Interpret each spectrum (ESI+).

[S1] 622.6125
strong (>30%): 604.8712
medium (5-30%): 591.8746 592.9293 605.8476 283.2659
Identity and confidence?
Best ion formula, uncertain: C40H80NO3+. Observed at 4149 s.

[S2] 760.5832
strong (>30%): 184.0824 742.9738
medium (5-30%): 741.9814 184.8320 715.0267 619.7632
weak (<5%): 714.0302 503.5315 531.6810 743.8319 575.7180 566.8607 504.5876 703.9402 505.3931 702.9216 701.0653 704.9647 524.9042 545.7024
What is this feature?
The ion is C42H83NO8P+. Observed at 4150 s.

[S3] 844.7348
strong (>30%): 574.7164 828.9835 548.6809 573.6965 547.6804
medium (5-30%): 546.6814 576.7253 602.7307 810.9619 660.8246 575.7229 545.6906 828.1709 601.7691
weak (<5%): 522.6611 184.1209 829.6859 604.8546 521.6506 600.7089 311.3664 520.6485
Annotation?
Best ion formula, uncertain: C53H98NO6+. A better scan would help confirm this. Observed at 4153 s.

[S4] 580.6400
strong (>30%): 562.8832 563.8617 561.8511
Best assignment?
Likely inorganic or metal-containing ion. A better scan would help confirm this. Observed at 4154 s.

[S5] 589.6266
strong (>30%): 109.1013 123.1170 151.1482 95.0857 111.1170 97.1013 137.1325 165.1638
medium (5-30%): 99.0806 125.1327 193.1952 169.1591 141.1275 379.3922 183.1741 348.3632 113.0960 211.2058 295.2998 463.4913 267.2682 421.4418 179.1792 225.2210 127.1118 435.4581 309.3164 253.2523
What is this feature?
By mass alone: 151.1482 C11H19+, 123.1170 C9H15+, 111.1170 C8H15+, 109.1013 C8H13+, 95.0857 C7H11+. Candidate ion formulas, none certain: C41H81O+ (94% of fragment height). Top candidate: [M+H]+ of C41H80O. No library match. Observed at 4154 s.

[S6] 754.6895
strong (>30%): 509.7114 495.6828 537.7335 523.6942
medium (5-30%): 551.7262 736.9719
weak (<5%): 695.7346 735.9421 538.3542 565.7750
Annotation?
The ion is C46H92NO6+. A better scan would help confirm this. Much of the strong signal is not assigned to this ion. Observed at 4158 s.

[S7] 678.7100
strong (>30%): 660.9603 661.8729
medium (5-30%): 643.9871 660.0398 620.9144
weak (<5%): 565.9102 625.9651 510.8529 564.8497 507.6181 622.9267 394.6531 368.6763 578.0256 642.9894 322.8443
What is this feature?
Likely inorganic or metal-containing ion. Observed at 4161 s.

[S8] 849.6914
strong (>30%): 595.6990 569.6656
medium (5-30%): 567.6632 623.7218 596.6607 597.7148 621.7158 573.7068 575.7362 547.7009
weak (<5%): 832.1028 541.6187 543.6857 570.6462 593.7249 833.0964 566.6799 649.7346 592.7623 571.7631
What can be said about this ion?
Best ion formula, uncertain: C53H94NaO6+. A better scan would help confirm this. Observed at 4162 s.

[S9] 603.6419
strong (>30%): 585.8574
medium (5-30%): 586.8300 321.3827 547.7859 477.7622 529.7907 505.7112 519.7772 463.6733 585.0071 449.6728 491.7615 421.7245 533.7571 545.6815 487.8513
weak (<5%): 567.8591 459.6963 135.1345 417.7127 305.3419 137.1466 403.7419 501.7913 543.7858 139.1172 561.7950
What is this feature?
Likely inorganic or metal-containing ion. Observed at 4163 s.

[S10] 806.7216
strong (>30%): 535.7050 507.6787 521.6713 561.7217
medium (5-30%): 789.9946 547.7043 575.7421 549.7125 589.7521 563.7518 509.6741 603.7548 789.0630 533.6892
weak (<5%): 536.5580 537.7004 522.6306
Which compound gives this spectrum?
The ion is C50H96NO6+. A better scan would help confirm this. Observed at 4165 s.

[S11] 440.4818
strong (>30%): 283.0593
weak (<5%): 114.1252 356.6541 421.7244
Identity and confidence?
The ion is C29H62NO+. A better scan would help confirm this. Much of the strong signal is not assigned to this ion. Observed at 4166 s.

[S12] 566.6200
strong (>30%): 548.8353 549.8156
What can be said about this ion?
Likely inorganic or metal-containing ion. Observed at 4169 s.

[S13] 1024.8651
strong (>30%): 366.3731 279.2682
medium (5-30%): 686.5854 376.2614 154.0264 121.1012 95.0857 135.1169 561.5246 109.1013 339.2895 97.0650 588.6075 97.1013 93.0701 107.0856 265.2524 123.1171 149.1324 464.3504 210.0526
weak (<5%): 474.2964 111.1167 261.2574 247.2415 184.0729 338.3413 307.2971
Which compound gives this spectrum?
By mass alone: 135.1169 C10H15+, 121.1012 C9H13+, 109.1013 C8H13+, 97.0650 C6H9O+, 95.0857 C7H11+. Formula: undetermined. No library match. Observed at 4174 s.

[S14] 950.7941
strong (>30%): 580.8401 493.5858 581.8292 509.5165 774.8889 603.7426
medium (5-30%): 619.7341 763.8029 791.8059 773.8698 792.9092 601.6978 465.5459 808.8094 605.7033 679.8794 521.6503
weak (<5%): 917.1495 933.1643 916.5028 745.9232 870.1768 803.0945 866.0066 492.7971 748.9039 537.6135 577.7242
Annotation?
Best ion formula, uncertain: C57H108NO9+. A better scan would help confirm this. Much of the strong signal is not assigned to this ion. Observed at 4176 s.

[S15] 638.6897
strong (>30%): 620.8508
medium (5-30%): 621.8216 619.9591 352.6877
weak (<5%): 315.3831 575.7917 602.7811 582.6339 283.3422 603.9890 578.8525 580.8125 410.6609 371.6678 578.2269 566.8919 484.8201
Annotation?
Likely inorganic or metal-containing ion. Observed at 4183 s.

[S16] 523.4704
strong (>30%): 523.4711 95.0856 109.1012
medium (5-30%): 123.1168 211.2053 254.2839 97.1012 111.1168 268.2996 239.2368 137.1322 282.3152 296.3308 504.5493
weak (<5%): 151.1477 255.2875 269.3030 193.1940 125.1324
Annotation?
Fragment formulas: 109.1012 C8H13+, 95.0856 C7H11+. Best ion formula, uncertain: C33H63O4+. Observed at 4186 s.

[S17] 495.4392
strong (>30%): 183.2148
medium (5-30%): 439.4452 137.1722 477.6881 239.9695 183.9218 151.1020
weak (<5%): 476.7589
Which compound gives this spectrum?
The ion is C31H59O4+. A better scan would help confirm this. Observed at 4192 s.

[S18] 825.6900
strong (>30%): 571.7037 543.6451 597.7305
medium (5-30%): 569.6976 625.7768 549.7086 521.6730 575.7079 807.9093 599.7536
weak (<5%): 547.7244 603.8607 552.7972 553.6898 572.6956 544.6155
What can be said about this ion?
The ion is C51H94NaO6+. A better scan would help confirm this. Observed at 4192 s.

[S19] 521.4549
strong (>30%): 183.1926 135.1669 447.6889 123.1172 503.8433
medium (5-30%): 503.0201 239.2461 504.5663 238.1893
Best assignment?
The ion is C33H61O4+. A better scan would help confirm this. Observed at 4195 s.

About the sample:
Species: Homo sapiens
Mass spectrometer: LTQ Orbitrap Velos
Preparation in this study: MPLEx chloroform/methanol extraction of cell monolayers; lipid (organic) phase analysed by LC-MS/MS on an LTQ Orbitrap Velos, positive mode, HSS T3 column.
Treatment: mock infection
Material: primary human airway epithelial cells
Method: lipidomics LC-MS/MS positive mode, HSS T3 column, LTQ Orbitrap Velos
Time: 0 h
Study: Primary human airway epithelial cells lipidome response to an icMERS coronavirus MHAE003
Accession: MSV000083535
